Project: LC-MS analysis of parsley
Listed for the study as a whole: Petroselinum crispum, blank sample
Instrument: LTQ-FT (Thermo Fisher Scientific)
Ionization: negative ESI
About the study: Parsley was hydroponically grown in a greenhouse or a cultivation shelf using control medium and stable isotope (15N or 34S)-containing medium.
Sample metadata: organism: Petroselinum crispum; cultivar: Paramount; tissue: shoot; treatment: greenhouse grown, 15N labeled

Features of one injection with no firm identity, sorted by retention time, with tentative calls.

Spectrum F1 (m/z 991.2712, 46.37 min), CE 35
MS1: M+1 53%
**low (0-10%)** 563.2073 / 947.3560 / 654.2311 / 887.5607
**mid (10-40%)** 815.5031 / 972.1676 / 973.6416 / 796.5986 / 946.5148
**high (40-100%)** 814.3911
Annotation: Best ion formula, uncertain: C45H51O25-. Some main peaks are unassigned, so the spectrum may be mixed.

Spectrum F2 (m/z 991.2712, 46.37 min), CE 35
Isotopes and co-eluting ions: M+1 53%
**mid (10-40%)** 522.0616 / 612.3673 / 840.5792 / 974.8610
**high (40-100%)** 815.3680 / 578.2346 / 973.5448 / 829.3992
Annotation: Best ion formula, uncertain: C45H51O25-. This scan alone may not settle the call. Some main peaks are unassigned, so the spectrum may be mixed.

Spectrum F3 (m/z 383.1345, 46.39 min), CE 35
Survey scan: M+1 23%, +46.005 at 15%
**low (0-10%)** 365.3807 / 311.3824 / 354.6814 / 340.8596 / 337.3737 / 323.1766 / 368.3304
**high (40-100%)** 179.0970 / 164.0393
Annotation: Best ion formula, uncertain: C18H23O9-. This scan alone may not settle the call. Some main peaks are unassigned, so the spectrum may be mixed.

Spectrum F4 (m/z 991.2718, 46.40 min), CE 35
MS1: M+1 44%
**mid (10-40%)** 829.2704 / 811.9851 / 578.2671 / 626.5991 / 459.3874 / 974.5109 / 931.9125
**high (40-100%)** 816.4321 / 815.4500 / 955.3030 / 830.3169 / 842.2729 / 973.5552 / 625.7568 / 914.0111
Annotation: Best ion formula, uncertain: C45H51O25-. This scan alone may not settle the call. Some main peaks are unassigned, so the spectrum may be mixed.

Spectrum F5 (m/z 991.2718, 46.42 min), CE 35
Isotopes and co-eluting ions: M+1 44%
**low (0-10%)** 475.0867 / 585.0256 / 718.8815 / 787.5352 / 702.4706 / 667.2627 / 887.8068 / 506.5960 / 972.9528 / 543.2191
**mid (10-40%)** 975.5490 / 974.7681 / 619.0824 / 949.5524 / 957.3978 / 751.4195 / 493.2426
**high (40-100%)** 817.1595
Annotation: Best ion formula, uncertain: C45H51O25-. This scan alone may not settle the call. Some main peaks are unassigned, so the spectrum may be mixed.

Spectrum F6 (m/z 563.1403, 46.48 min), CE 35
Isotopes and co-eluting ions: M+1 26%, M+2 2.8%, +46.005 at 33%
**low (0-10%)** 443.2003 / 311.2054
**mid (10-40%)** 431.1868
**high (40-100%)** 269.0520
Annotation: Ion C26H27O14-, likely [M-H]- of C26H28O14; structure open. Confidence 0.75.
Fragment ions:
- 269.0520 = C8H13O10-
Possible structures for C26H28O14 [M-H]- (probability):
- Apiin, O=c1cc(-c2ccc(O)cc2)oc2cc(OC3OC(CO)C(O)C(O)C3OC3OCC(O)(CO)C3O)cc(O)c12, p=26%
- O=c1cc(-c2ccc(O)cc2)oc2cc(OC3OC(CO)C(OC4OCC(O)(CO)C4O)C(O)C3O)cc(O)c12, p=6%
- O=c1cc(-c2ccc(OC3OC(CO)C(OC4OC(CO)C(O)C4O)C(O)C3O)cc2)oc2cc(O)cc(O)c12, p=5%
- O=c1cc(-c2ccc(O)cc2)oc2cc(OC3OC(CO)C(O)C(O)C3OC3OCC(O)C(O)C3O)cc(O)c12, p=4%
- lucidin 3-O-beta-primveroside, O=C1c2ccccc2C(=O)c2c1cc(OC1OC(COC3OCC(O)C(O)C3O)C(O)C(O)C1O)c(CO)c2O, p=3%
- something else, p=56%

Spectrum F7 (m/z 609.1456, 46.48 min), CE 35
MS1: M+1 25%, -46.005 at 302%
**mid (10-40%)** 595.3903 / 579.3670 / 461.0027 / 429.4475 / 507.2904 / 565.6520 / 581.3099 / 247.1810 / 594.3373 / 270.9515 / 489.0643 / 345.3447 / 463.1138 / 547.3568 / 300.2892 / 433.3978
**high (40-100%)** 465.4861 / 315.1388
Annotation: Best ion formula, uncertain: C27H29O16-. Some main peaks are unassigned, so the spectrum may be mixed.

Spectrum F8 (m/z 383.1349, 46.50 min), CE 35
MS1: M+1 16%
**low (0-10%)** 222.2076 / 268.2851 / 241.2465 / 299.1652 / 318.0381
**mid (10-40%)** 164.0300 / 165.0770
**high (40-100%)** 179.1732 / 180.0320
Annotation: Best ion formula, uncertain: C18H23O9-. This scan alone may not settle the call. Some main peaks are unassigned, so the spectrum may be mixed.

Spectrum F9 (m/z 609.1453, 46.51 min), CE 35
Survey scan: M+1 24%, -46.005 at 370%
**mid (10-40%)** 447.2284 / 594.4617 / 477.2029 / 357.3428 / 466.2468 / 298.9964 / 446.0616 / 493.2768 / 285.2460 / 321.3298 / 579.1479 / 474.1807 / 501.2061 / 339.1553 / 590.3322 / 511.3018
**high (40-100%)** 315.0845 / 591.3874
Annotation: Ion formula C27H29O16-; adduct and structure open. This scan alone may not settle the call. Some main peaks are unassigned, so the spectrum may be mixed.

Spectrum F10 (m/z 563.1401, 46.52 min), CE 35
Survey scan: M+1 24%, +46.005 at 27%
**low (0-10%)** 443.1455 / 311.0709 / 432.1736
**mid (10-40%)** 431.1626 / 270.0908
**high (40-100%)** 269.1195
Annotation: Best ion formula, uncertain: C26H27O14-. This scan alone may not settle the call. Confidence 0.83.
Fragment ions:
- 269.1195 = C17H17O3-
- 270.0908 = C16H14O4-•
Possible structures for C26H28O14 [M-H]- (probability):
- Apiin, O=c1cc(-c2ccc(O)cc2)oc2cc(OC3OC(CO)C(O)C(O)C3OC3OCC(O)(CO)C3O)cc(O)c12, p=19%
- something else, p=81%

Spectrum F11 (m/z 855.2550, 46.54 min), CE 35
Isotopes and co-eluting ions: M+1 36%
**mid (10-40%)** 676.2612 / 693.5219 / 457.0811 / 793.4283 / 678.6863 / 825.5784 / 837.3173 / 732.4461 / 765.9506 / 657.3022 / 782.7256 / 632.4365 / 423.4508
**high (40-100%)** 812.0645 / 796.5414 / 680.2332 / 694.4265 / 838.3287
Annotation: Best ion formula, uncertain: C38H47O22-. Some main peaks are unassigned, so the spectrum may be mixed.

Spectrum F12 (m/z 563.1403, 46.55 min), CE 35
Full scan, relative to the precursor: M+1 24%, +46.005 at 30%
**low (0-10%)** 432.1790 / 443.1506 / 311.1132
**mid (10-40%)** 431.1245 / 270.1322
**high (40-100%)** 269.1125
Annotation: Best ion formula, uncertain: C26H27O14-. This scan alone may not settle the call. Some main peaks are unassigned, so the spectrum may be mixed.

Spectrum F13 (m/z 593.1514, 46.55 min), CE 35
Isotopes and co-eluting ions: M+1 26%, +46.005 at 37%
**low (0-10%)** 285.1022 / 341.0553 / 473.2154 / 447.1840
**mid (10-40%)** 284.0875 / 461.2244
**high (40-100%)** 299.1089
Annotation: Best ion formula, uncertain: C27H29O15-. Another ion of the same compound would help confirm this. Confidence 0.82.
Fragment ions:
- 299.1089 = C21H15O2-

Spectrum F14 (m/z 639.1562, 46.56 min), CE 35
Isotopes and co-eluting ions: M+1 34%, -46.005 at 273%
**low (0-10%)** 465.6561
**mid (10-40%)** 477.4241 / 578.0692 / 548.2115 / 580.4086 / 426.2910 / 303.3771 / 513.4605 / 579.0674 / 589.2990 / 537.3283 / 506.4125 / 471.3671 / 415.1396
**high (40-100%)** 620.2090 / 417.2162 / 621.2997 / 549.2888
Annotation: Best ion formula, uncertain: C28H31O17-. Some main peaks are unassigned, so the spectrum may be mixed.

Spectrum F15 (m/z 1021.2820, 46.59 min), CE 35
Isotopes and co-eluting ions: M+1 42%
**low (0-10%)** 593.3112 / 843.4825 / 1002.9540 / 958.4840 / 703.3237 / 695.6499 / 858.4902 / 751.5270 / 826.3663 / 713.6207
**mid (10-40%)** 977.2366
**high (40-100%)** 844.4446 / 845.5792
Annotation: Best ion formula, uncertain: C46H53O26-. Some main peaks are unassigned, so the spectrum may be mixed.

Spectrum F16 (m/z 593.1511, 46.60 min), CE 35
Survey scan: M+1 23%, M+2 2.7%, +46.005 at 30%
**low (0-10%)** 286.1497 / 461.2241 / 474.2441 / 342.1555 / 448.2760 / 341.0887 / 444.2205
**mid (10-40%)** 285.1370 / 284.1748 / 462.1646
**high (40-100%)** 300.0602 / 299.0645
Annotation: Best ion formula, uncertain: C27H29O15-. This scan alone may not settle the call.

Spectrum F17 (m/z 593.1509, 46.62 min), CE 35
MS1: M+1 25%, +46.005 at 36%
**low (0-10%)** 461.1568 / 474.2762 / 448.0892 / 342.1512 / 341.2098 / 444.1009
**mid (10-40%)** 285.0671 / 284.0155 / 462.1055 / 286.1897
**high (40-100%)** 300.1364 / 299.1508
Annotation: Best ion formula, uncertain: C27H29O15-. Another ion of the same compound would help confirm this. Confidence 0.87.
Fragment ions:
- 299.1508 = C15H23O6-
- 300.1364 = C18H20O4-•

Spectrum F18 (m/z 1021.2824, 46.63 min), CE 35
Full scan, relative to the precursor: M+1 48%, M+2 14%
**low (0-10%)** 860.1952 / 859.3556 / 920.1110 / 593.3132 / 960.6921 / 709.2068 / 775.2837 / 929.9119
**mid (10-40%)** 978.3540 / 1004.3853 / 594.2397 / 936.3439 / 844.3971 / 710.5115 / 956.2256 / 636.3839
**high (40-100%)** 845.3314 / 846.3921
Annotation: Best ion formula, uncertain: C46H53O26-. This scan alone may not settle the call. Some main peaks are unassigned, so the spectrum may be mixed.

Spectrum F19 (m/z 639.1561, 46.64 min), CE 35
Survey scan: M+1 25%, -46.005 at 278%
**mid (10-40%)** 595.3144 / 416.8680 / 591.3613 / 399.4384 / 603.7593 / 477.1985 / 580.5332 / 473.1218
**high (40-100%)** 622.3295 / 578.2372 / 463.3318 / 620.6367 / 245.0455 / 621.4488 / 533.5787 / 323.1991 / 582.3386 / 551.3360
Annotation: Best ion formula, uncertain: C28H31O17-. Some main peaks are unassigned, so the spectrum may be mixed.

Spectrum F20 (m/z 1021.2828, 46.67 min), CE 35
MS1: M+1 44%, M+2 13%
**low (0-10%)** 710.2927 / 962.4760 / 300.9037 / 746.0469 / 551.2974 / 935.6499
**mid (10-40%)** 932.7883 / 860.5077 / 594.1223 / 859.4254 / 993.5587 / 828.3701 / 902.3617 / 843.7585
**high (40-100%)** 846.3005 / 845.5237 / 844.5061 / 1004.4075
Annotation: Best ion formula, uncertain: C46H53O26-. This scan alone may not settle the call. Some main peaks are unassigned, so the spectrum may be mixed.

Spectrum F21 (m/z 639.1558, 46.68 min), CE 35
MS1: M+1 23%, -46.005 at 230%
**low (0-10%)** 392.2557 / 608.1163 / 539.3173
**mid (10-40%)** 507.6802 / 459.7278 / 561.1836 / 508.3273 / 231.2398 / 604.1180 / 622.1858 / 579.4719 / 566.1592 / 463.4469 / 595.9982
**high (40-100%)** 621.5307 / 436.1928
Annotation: Best ion formula, uncertain: C28H31O17-. This scan alone may not settle the call. Some main peaks are unassigned, so the spectrum may be mixed.

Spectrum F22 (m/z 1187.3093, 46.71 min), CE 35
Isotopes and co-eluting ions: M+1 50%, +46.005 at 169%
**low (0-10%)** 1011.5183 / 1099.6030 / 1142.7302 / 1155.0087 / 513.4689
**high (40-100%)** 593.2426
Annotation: Best ion formula, uncertain: C54H59O30-. Some main peaks are unassigned, so the spectrum may be mixed.

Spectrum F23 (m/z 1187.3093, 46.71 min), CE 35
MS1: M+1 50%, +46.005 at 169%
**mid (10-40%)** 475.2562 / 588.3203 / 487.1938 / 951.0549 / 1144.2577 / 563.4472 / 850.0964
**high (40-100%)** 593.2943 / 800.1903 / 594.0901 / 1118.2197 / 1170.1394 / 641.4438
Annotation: Best ion formula, uncertain: C54H59O30-. Some main peaks are unassigned, so the spectrum may be mixed.

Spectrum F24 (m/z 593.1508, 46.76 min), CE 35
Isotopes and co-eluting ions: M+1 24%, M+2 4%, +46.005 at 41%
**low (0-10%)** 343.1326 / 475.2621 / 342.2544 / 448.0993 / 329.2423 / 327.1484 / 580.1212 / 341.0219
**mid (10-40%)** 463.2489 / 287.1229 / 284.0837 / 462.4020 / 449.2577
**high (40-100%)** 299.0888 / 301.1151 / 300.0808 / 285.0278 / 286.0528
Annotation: Ion formula C27H29O15-; adduct and structure open.

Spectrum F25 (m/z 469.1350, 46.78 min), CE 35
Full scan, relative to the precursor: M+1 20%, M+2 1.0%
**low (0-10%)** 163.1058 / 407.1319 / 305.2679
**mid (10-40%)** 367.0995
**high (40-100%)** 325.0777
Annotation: Best ion formula, uncertain: C21H25O12-. This scan alone may not settle the call. Confidence 0.79.
Fragment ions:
- 325.0777 = C11H17O11- (C10H8O lost)
